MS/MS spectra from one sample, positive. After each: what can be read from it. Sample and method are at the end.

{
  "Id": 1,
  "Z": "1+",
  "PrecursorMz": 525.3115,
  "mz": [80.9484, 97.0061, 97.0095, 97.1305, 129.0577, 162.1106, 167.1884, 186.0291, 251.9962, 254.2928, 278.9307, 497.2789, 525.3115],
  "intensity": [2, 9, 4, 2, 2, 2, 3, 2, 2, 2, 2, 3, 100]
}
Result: Ion formula C30H47NaO4P+; adduct and structure open. This ion alone may not settle the call. It comes off at 398 s. Collision energy 27.5.

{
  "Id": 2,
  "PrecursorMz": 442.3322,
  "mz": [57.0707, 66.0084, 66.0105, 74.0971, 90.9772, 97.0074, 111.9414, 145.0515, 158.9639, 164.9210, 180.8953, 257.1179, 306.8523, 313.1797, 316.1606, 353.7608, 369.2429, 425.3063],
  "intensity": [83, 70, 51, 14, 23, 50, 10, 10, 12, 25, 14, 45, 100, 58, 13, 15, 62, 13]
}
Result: Ion formula probably C28H44NO3+. A better scan would help confirm this. The spectrum may be mixed. It comes off at 399 s. Collision energy 27.5.

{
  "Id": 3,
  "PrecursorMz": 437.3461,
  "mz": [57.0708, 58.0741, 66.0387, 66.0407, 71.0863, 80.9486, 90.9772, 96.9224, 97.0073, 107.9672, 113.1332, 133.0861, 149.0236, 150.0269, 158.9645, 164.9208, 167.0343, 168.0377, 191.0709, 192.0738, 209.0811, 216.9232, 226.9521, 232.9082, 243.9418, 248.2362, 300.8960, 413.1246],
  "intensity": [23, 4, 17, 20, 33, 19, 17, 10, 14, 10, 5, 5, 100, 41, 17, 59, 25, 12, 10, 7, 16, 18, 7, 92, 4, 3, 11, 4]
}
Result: Ion formula C26H46NO4+; adduct and structure open. The selected precursor is its M+1 isotope peak. It comes off at 400 s. Collision energy 27.5.

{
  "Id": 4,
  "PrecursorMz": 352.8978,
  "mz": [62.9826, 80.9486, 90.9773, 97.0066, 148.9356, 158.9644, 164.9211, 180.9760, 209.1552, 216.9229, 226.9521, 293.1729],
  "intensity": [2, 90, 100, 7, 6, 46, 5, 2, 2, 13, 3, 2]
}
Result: Likely inorganic or metal-containing ion. Estimated probability 0.80. It comes off at 400 s. Collision energy 27.5.

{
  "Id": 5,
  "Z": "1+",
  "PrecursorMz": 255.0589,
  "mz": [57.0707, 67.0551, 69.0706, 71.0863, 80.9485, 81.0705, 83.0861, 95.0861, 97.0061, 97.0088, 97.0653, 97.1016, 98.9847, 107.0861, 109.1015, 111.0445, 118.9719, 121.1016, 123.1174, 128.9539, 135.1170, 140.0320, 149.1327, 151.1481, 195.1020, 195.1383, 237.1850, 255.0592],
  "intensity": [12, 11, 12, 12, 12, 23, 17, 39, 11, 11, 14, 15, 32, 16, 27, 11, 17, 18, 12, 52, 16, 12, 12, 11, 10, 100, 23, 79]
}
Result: No confident match or formula. The spectrum may be mixed. It comes off at 402 s. Collision energy 27.5.

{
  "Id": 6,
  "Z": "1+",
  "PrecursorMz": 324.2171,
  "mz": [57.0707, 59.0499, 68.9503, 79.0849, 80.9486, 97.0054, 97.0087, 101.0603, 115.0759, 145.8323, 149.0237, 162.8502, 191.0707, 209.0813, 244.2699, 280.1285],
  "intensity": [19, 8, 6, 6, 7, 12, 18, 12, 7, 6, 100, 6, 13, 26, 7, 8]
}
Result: Likely formula C18H26O4 ([M+NH4]+, ion C18H30NO4+). A better scan would help confirm this. Estimated probability 0.84. It comes off at 402 s. Collision energy 27.5.

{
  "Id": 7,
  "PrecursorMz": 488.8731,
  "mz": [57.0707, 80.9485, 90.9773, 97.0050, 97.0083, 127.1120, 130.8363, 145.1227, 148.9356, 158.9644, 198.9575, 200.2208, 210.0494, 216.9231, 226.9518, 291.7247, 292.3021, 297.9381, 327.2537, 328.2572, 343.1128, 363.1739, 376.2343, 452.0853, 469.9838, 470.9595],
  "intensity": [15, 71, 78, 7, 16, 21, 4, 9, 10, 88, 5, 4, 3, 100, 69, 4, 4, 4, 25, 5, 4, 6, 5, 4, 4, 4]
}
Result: Likely inorganic or metal-containing ion. Estimated probability 0.80. It comes off at 403 s. Collision energy 27.5.

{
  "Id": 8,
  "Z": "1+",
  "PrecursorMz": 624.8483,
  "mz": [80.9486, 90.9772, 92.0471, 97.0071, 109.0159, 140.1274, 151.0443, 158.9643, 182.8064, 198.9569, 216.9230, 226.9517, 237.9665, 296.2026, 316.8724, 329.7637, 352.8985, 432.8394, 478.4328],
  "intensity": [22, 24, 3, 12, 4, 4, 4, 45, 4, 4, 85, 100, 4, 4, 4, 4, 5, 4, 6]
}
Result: Likely inorganic or metal-containing ion. Estimated probability 0.80. It comes off at 407 s. Collision energy 27.5.

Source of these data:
Organism: Homo sapiens
Acquired on: Thermo Q Exactive Orbitrap
Study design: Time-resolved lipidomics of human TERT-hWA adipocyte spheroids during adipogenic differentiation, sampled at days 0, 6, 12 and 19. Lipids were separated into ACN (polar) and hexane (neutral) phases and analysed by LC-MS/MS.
Run details: method: ACN phase; reversed phase C18; positive mode; extract: ACN phase; time: day 0; strain: TERT-hWA; treatment: adipogenic differentiation cocktail; material: Adipocyte spheroids
Dataset: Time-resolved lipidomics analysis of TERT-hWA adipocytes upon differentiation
